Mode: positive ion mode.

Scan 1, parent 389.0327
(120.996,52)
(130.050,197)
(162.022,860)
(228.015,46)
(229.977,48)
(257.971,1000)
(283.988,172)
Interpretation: Unknown. Retention 24.6 min.

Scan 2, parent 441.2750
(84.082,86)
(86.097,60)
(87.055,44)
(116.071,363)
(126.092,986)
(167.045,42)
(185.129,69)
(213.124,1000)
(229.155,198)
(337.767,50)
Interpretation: By mass alone: 116.071 C5H10NO2+, 86.097 C5H12N+, 84.082 C5H10N+. Retention 24.6 min.

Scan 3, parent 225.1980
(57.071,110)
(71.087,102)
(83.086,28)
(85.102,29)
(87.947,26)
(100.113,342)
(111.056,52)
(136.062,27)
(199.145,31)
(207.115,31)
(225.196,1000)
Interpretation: By mass alone: 111.056 C5H7N2O+, 100.113 C6H14N+, 85.102 C6H13+, 83.086 C6H11+, 71.087 C5H11+, 57.071 C4H9+. Retention 24.6 min.

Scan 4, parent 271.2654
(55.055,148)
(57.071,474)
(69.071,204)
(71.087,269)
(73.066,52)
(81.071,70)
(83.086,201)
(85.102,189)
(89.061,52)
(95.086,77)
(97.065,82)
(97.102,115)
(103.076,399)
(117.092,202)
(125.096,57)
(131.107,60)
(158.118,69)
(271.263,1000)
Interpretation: By mass alone: 97.102 C7H13+, 89.061 C4H9O2+, 85.102 C6H13+, 83.086 C6H11+, 71.087 C5H11+, 69.071 C5H9+, 57.071 C4H9+, 55.055 C4H7+. Retention 24.6 min.

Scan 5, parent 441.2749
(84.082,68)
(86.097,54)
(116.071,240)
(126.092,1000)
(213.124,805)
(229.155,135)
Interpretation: By mass alone: 116.071 C5H10NO2+, 86.097 C5H12N+, 84.082 C5H10N+. Retention 24.6 min.

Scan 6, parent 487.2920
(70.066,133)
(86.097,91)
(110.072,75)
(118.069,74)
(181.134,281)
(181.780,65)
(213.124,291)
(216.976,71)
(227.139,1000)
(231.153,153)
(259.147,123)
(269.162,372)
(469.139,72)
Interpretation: By mass alone: 86.097 C5H12N+, 70.066 C4H8N+. Retention 24.7 min.

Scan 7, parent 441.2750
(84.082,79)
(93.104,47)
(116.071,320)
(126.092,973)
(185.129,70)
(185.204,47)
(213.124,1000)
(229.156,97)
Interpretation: By mass alone: 116.071 C5H10NO2+, 84.082 C5H10N+. Retention 24.7 min.

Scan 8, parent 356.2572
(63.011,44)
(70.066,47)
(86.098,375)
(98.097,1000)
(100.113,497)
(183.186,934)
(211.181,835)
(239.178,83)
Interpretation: By mass alone: 100.113 C6H14N+, 98.097 C6H12N+, 86.098 C5H12N+. Possible markers: 86.098 (leucine or isoleucine immonium). Retention 24.7 min.

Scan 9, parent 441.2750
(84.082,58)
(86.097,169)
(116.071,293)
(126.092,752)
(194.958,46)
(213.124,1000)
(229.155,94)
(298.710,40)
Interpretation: By mass alone: 116.071 C5H10NO2+, 86.097 C5H12N+, 84.082 C5H10N+. Possible markers: 86.097 (leucine or isoleucine immonium). Retention 24.7 min.

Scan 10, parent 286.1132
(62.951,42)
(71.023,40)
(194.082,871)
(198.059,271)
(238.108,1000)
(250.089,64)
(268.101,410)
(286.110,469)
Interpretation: No confident match or formula. Retention 24.7 min.

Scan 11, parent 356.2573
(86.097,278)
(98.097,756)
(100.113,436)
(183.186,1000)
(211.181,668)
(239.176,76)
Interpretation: By mass alone: 100.113 C6H14N+, 98.097 C6H12N+, 86.097 C5H12N+. Possible markers: 86.097 (leucine or isoleucine immonium). Retention 24.7 min.

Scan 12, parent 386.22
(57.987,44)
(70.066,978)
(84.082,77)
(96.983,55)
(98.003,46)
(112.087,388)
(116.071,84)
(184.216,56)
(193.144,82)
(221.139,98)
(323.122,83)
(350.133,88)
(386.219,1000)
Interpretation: By mass alone: 116.071 C5H10NO2+, 84.082 C5H10N+, 70.066 C4H8N+. Possible markers: 70.066 (proline immonium). Retention 24.7 min.

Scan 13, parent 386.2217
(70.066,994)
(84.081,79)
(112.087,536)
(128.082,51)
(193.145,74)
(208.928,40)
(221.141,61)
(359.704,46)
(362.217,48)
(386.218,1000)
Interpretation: By mass alone: 84.081 C5H10N+, 70.066 C4H8N+. Possible markers: 70.066 (proline immonium). Retention 24.7 min.

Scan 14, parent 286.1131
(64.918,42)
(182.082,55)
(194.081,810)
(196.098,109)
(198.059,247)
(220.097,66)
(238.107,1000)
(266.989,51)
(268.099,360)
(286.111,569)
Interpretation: No annotation. Retention 24.7 min.

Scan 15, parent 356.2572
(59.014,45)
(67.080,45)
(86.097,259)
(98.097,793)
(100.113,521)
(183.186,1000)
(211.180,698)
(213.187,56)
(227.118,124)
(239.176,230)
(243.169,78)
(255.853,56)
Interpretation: By mass alone: 100.113 C6H14N+, 98.097 C6H12N+, 86.097 C5H12N+. Possible markers: 86.097 (leucine or isoleucine immonium). Retention 24.7 min.

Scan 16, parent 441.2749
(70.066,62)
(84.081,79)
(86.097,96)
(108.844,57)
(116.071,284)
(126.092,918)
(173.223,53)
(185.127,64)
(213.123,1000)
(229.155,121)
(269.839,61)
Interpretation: By mass alone: 116.071 C5H10NO2+, 86.097 C5H12N+, 84.081 C5H10N+, 70.066 C4H8N+. Retention 24.7 min.

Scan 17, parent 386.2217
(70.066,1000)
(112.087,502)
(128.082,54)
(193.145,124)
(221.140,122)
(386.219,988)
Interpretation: By mass alone: 70.066 C4H8N+. Possible markers: 70.066 (proline immonium). Retention 24.7 min.

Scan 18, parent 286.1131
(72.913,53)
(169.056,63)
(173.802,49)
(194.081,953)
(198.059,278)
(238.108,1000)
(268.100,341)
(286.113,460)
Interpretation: No annotation. Retention 24.8 min.

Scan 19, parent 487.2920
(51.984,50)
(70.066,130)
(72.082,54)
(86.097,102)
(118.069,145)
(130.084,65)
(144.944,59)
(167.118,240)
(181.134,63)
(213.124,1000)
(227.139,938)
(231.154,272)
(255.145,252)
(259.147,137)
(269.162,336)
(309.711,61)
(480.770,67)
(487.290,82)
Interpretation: By mass alone: 86.097 C5H12N+, 72.082 C4H10N+, 70.066 C4H8N+. Retention 24.8 min.

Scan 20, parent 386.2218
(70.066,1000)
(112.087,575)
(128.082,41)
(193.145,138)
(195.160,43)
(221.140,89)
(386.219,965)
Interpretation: By mass alone: 70.066 C4H8N+. Possible markers: 70.066 (proline immonium). Retention 24.8 min.

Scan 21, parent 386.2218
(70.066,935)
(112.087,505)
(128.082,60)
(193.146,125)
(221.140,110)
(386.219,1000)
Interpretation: By mass alone: 70.066 C4H8N+. Possible markers: 70.066 (proline immonium). Retention 24.8 min.

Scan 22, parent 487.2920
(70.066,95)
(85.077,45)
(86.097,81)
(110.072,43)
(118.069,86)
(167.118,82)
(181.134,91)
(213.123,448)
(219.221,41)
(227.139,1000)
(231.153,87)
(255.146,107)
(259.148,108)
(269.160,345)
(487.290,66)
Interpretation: By mass alone: 86.097 C5H12N+, 70.066 C4H8N+. Retention 24.8 min.

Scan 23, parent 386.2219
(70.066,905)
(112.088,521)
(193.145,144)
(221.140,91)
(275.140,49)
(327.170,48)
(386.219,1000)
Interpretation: By mass alone: 70.066 C4H8N+. Possible markers: 70.066 (proline immonium). Retention 24.8 min.

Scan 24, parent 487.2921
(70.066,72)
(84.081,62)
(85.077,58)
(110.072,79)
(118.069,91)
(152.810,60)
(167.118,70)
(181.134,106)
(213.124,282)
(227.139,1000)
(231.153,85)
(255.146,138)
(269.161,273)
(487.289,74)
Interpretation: By mass alone: 85.077 C4H9N2+, 84.081 C5H10N+, 70.066 C4H8N+. Retention 24.8 min.

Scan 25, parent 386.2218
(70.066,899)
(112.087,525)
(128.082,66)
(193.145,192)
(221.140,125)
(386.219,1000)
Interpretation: By mass alone: 70.066 C4H8N+. Possible markers: 70.066 (proline immonium). Retention 24.9 min.

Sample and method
Sample origin: Streptomyces coelicolor
Instrument: Diones UltiMate 3000
Preparation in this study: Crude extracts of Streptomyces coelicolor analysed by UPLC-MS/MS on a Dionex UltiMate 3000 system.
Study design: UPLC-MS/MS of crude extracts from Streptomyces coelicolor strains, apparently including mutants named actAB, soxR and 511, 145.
Data set: Streptomyces data August 2019
Keywords: Streptomyces
